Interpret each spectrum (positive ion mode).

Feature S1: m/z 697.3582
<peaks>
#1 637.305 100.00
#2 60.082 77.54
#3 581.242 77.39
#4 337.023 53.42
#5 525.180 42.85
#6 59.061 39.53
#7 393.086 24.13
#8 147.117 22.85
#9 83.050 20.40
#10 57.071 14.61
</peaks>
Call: By mass alone: 83.050 C5H7O+, 60.082 C3H10N+. RT = 4.2 min

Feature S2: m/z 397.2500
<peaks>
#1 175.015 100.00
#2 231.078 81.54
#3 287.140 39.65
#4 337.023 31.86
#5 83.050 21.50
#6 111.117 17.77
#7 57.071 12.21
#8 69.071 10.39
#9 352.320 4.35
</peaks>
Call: By mass alone: 111.117 C8H15+, 83.050 C5H7O+, 69.071 C5H9+, 57.071 C4H9+. RT = 4.2 min

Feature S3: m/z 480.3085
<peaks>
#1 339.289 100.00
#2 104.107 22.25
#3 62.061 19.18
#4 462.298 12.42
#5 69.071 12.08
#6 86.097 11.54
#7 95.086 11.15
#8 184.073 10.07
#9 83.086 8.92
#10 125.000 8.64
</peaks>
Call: Composition C23H47NO7P+; not identified further. RT = 4.2 min

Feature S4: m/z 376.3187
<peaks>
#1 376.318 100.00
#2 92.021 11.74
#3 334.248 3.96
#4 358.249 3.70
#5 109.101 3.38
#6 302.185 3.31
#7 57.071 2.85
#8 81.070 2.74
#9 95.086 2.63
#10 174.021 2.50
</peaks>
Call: By mass alone: 109.101 C8H13+, 95.086 C7H11+, 81.070 C6H9+. RT = 4.2 min

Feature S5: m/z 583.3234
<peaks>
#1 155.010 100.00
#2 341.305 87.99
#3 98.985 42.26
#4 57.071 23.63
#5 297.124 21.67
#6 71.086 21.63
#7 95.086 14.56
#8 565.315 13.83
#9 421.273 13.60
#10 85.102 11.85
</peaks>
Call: Likely the lipid LPI 18:0 (C27H53O12P, [M+H-H2O]+). Estimated probability 0.82. RT = 4.2 min.
Fragment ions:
  m/z 57.071 C4H9+
  m/z 71.086 C5H11+
  m/z 85.102 C6H13+
  m/z 95.086 C7H11+
  m/z 98.985 H4O4P+
  m/z 155.010 C3H8O5P+
  m/z 421.273 C21H42O6P+
  m/z 565.315 C27H50O10P+ loss of H2O

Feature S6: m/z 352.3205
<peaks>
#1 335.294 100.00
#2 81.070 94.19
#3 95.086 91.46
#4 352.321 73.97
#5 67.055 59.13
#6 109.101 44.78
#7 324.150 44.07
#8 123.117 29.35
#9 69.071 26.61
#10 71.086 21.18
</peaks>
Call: Composition C22H42NO2+; not identified further. Class: Fatty Acyls. Estimated probability 1.00. RT = 4.2 min.
Fragment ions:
  m/z 67.055 C5H7+
  m/z 69.071 C5H9+
  m/z 71.086 C5H11+
  m/z 81.070 C6H9+
  m/z 95.086 C7H11+
  m/z 109.101 C8H13+
  m/z 123.117 C9H15+
  m/z 352.321 precursor

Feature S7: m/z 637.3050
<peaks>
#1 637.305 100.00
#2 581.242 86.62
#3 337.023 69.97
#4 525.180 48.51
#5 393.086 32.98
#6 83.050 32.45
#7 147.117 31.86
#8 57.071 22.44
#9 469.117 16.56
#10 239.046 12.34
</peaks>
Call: Tentatively CC(C)(C)c1ccc(OP2(=O)OCC3(CO2)COP(=O)(Oc2ccc(C(C)(C)C)cc2C(C)(C)C)OC3)c(C(C)(C)C)c1 (C33H50O8P2, [M+H]+). Estimated probability 0.64. RT = 4.2 min.
Candidates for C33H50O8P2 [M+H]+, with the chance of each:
  CC(C)(C)c1ccc(OP2(=O)OCC3(CO2)COP(=O)(Oc2ccc(C(C)(C)C)cc2C(C)(C)C)OC3)c(C(C)(C)C)c1, p=64%
  something else, p=36%
Fragment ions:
  m/z 57.071 C4H9+
  m/z 83.050 C5H7O+
  m/z 147.117 C11H15+
  m/z 393.086 C15H23O8P2+
  m/z 581.242 C29H43O8P2+ loss of C4H8
  m/z 637.305 precursor

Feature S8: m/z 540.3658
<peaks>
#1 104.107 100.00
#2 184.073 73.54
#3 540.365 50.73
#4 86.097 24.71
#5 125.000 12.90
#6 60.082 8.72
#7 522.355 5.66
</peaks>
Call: Ion C26H55NO8P+, likely [M+H]+ of C26H54NO8P; structure open. Class: Glycerophospholipids. Estimated probability 0.95. RT = 4.2 min.
Fragment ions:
  m/z 60.082 C3H10N+
  m/z 86.097 C5H12N+
  m/z 104.107 C5H14NO+
  m/z 125.000 C2H6O4P+
  m/z 184.073 C5H15NO4P+
  m/z 522.355 C26H53NO7P+ loss of H2O
  m/z 540.365 precursor

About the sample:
Source: Homo sapiens
Instrument: Q-Exactive MS
Study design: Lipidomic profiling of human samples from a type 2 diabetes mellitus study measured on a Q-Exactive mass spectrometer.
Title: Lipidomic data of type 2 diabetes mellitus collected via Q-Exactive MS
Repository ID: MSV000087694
